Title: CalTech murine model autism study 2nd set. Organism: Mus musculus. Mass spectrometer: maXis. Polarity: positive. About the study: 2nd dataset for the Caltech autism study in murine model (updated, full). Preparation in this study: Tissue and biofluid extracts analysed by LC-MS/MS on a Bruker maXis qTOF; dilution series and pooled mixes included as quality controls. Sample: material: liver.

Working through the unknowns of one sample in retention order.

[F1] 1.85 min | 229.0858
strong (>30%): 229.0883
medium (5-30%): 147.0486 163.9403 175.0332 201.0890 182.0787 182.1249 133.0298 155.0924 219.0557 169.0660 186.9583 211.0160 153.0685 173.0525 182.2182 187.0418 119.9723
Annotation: Tentative composition C14H13O3+.

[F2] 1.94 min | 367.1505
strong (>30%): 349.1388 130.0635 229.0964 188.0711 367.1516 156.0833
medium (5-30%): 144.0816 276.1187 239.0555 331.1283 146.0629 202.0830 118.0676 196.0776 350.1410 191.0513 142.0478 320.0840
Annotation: Tentative composition C17H23N2O7+.
Chance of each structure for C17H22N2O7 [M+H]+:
- O=C(O)C(Cc1c[nH]c2ccccc12)NCC(=O)C(O)C(O)C(O)CO, p=0.14
- NC(Cc1c[nH]c2ccccc12)C(=O)C(O)C(=O)C(O)C(O)C(O)CO, p=0.09
- N-(1-Deoxy-1-fructosyl)tryptophan, O=C(O)C(Cc1c[nH]c2ccccc12)NCC1(O)OC(CO)C(O)C1O, p=0.08
- O=C(O)C(Cc1c[nH]c2ccccc12)NCC1(O)OCC(O)C(O)C1O, p=0.04
- O=C(O)C(Cc1c[nH]c2ccccc12)NC1(CO)OC(CO)C(O)C1O, p=0.04
- not listed, p=0.61
Fragment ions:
- 367.1516 C17H23N2O7+ precursor
- 349.1388 C17H21N2O6+ (loss of H2O)
- 331.1283 C17H19N2O5+ (loss of 2 H2O)
- 239.0555 C11H11O6+
- 229.0964 C13H13N2O2+
- 196.0776 C13H10NO+
- 188.0711 C11H10NO2+
- 144.0816 C10H10N+

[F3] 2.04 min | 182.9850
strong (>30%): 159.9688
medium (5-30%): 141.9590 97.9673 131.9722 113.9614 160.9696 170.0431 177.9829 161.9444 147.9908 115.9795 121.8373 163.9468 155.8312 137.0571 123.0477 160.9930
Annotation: Reads as inorganic or metal-containing ion.

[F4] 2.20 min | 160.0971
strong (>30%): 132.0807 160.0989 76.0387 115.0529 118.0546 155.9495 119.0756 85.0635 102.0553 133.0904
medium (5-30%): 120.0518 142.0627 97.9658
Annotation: Likely formula C7H13NO3 ([M+H]+, ion C7H14NO3+).

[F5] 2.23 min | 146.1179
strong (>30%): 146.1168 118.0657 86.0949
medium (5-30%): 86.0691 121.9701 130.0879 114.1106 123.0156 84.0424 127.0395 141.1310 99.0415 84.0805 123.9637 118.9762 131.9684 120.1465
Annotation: Ion formula C7H16NO2+; adduct and structure open.

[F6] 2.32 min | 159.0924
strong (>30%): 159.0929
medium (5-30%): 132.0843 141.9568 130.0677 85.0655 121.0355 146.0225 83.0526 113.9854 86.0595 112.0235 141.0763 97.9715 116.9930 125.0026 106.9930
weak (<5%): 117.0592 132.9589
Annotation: Ion formula C10H11N2+; adduct and structure open. This scan alone may not settle the call.

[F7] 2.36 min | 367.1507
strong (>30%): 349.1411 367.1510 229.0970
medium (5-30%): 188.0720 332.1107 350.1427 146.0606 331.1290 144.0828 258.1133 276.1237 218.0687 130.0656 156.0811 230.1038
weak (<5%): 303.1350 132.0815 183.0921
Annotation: Likely 1-beta-D-Glucopyranosyl-L-tryptophan, NC(Cc1cn(C2OC(CO)C(O)C(O)C2O)c2ccccc12)C(=O)O or a close isomer (C17H22N2O7, [M+H]+).
Chance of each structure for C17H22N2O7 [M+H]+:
- Tryptophan 2-C-mannoside, NC(Cc1c(C2OC(CO)C(O)C(O)C2O)[nH]c2ccccc12)C(=O)O, p=0.30
- 1-beta-D-Glucopyranosyl-L-tryptophan, NC(Cc1cn(C2OC(CO)C(O)C(O)C2O)c2ccccc12)C(=O)O, p=0.22
- O=C(O)C1Cc2c([nH]c3ccccc23)C(C(O)C(O)C(O)C(O)CO)N1, p=0.03
- not listed, p=0.45
Fragment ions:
- 367.1510 C17H23N2O7+ precursor
- 349.1411 C17H21N2O6+ (loss of H2O)
- 331.1290 C17H19N2O5+ (loss of 2 H2O)
- 303.1350 C16H19N2O4+ (loss of CH2O2 + H2O)
- 276.1237 C15H18NO4+ (loss of C2H5NO3)
- 258.1133 C15H16NO3+
- 230.1038 C10H16NO5+
- 229.0970 C13H13N2O2+
- 188.0720 C11H10NO2+
- 156.0811 C11H10N+
- 146.0606 C9H8NO+
- 130.0656 C9H8N+

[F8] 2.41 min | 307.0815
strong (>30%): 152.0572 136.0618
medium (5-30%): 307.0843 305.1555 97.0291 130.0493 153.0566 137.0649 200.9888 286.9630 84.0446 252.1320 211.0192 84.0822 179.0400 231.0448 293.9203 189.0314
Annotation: Fragments with one fitting formula: 84.0822 C5H10N+, 84.0446 C4H6NO+.

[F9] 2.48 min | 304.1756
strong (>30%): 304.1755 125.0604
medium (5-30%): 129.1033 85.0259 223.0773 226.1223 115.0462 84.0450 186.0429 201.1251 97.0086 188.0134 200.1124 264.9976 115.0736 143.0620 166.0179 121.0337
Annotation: Tentative composition C14H26NO6+. This scan alone may not settle the call.

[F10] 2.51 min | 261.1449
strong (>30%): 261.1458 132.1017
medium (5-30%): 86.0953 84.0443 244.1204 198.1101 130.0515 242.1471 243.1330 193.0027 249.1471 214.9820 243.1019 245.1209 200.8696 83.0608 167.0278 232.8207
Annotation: Tentatively gamma-Glutamylleucine, CC(C)CC(NC(=O)CCC(N)C(=O)O)C(=O)O or a related isomer (C11H20N2O5, [M+H]+). Likely class: Carboxylic acids and derivatives.
Chance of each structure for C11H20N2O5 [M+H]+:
- gamma-Glutamylleucine, CC(C)CC(NC(=O)CCC(N)C(=O)O)C(=O)O, p=0.32
- gamma-Glu-Ile, CCC(C)C(NC(=O)CCC(N)C(=O)O)C(=O)O, p=0.24
- 2-[[(4S)-4-amino-4-carboxybutanoyl]amino]hexanoic acid, CCCCC(NC(=O)CCC(N)C(=O)O)C(=O)O, p=0.09
- not listed, p=0.35
Fragment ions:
- 261.1458 C11H21N2O5+ precursor
- 244.1204 C11H18NO5+ (loss of NH3)
- 243.1330 C11H19N2O4+ (loss of H2O)
- 132.1017 C6H14NO2+
- 130.0515 C5H8NO3+
- 84.0443 C4H6NO+
- 83.0608 C4H7N2+

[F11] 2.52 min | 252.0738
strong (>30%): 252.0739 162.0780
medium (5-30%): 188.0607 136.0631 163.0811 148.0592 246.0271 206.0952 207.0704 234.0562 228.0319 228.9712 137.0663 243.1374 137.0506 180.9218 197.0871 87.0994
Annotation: Tentative composition C9H10N5O4+.

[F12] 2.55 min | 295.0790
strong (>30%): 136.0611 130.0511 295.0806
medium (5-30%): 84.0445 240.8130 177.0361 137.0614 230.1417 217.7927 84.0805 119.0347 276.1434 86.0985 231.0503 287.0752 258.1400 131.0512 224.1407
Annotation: Tentative composition C10H19N2O4S2+. This spectrum alone may not be enough to confirm it.
Chance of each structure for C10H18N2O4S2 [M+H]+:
- CCC(C)C1=NC(C(=O)NCCS(=O)(=O)O)CS1, p=0.26
- not listed, p=0.74
Fragment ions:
- 295.0806 C10H19N2O4S2+ precursor
- 137.0614 C8H9O2+
- 136.0611 C4H10NO4+
- 130.0511 C5H8NO3+
- 119.0347 C4H7O4+
- 84.0805 C5H10N+
- 84.0445 C4H6NO+

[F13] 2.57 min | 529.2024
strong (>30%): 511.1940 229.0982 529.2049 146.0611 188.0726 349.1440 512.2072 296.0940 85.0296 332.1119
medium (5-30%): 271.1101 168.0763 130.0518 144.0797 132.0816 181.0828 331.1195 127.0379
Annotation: Likely formula C23H32N2O12 ([M+H]+, ion C23H33N2O12+). This scan alone may not settle the call.
Fragment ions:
- 529.2049 C23H33N2O12+ precursor
- 511.1940 C23H31N2O11+ (loss of H2O)
- 331.1195 C18H19O6+
- 271.1101 C15H15N2O3+
- 229.0982 C13H13N2O2+
- 188.0726 C11H10NO2+
- 181.0828 C5H13N2O5+
- 146.0611 C9H8NO+
- 132.0816 C9H10N+
- 130.0518 C8H6N2+•
- 85.0296 C4H5O2+

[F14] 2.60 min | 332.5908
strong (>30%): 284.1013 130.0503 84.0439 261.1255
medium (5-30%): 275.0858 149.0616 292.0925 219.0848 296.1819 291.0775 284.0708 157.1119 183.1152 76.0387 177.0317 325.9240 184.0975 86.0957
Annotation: Fragments with one fitting formula: 130.0503 C5H8NO3+, 86.0957 C5H12N+, 76.0387 C2H6NO2+.

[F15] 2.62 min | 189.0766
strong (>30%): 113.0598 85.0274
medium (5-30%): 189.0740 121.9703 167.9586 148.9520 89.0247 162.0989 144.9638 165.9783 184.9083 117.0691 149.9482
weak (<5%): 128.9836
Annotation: Ion formula C8H13O5+; adduct and structure open. This scan alone may not settle the call.

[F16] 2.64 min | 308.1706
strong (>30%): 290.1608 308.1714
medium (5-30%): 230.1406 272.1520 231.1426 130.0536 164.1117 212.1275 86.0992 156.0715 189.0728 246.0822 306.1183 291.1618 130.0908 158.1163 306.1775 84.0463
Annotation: Tentative composition C13H26NO7+. This scan alone may not settle the call.
Fragment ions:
- 308.1714 C13H26NO7+ precursor
- 290.1608 C13H24NO6+ (loss of H2O)
- 272.1520 C13H22NO5+ (loss of 2 H2O)
- 230.1406 C11H20NO4+ (loss of C2H6O3)
- 212.1275 C11H18NO3+ (loss of C2H8O4)

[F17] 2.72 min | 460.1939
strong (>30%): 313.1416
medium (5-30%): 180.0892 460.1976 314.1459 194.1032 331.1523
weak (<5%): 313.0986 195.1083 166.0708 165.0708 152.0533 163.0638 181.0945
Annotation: [M+H]+ of C20H25N7O6; best candidate, uncertain: 5-methyltetrahydrofolic acid, CN1c2c(nc(N)[nH]c2=O)NCC1CNc1ccc(C(=O)NC(CCC(=O)O)C(=O)O)cc1.
Chance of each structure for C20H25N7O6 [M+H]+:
- 5-methyltetrahydrofolic acid, CN1c2c(nc(N)[nH]c2=O)NCC1CNc1ccc(C(=O)NC(CCC(=O)O)C(=O)O)cc1, p=0.68
- not listed, p=0.32
Fragment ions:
- 460.1976 C20H26N7O6+ precursor
- 331.1523 C15H19N6O3+
- 180.0892 C7H10N5O+

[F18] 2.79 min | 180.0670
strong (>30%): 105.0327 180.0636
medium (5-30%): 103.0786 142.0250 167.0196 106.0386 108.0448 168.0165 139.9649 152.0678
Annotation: Tentative composition C9H10NO3+. This scan alone may not settle the call.
Fragment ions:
- 108.0448 C6H6NO+ (loss of C3H4O2)
- 105.0327 C7H5O+ (loss of C2H5NO2)

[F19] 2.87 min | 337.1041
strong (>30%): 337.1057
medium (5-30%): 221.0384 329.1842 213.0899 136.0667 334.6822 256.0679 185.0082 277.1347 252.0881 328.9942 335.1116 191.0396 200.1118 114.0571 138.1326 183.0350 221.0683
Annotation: Tentative composition C18H18NaO5+. Another ion of the same compound would help confirm this.

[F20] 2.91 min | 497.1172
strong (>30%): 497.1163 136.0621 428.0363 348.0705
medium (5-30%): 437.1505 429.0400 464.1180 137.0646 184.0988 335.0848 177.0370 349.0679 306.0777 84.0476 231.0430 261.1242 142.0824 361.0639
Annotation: Tentative composition C18H22N6O9P+. This scan alone may not settle the call.
Chance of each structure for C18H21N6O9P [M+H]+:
- 2-Amino-3-hydroxy-4-methylbenzoyl-AMP, Cc1ccc(C(=O)OP(=O)(O)OCC2OC(n3cnc4c(N)ncnc43)C(O)C2O)c(N)c1O, p=0.27
- Cc1ncc(COP(=O)(O)OC2C(CO)OC(n3cnc4c(N)ncnc43)C2O)c(C=O)c1O, p=0.04
- not listed, p=0.69
Fragment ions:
- 497.1163 C18H22N6O9P+ precursor
- 184.0988 C9H14NO3+

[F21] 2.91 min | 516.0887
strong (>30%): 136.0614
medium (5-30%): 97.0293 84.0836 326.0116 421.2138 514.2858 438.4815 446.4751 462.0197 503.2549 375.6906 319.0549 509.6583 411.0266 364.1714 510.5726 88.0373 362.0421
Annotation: Tentative composition C14H24N5O12P2+.
Chance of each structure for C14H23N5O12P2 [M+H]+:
- CC(O)C(O)COP(=O)(O)OP(=O)(O)OCC1OC(n2cnc3c(N)ncnc32)C(O)C1O, p=0.30
- COC(CO)COP(=O)(O)OP(=O)(O)OCC1OC(n2cnc3c(N)ncnc32)C(O)C1O, p=0.18
- not listed, p=0.52
Fragment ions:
- 97.0293 C5H5O2+

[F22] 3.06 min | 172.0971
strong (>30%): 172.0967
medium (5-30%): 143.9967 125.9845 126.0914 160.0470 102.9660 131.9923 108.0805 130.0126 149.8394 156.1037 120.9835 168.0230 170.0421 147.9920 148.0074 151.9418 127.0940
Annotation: Tentative composition C8H14NO3+.

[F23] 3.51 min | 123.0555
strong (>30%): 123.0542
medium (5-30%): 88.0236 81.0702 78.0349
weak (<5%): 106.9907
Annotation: Likely formula C6H6N2O ([M+H]+, ion C6H7N2O+).

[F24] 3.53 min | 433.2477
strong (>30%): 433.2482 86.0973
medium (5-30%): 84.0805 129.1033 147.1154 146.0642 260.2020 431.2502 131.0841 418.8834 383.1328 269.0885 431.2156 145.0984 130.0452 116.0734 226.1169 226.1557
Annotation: Fragments with one fitting formula: 129.1033 C6H13N2O+, 86.0973 C5H12N+, 84.0805 C5H10N+. Possible markers: 86.0973 (leucine or isoleucine immonium), 84.0805 (lysine or pipecolate immonium).

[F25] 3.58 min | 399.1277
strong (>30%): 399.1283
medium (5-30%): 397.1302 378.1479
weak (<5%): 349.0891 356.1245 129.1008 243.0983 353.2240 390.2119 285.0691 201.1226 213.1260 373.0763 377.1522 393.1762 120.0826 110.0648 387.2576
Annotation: Ion formula C17H20N4NaO6+; adduct and structure open. Another ion of the same compound would help confirm this.
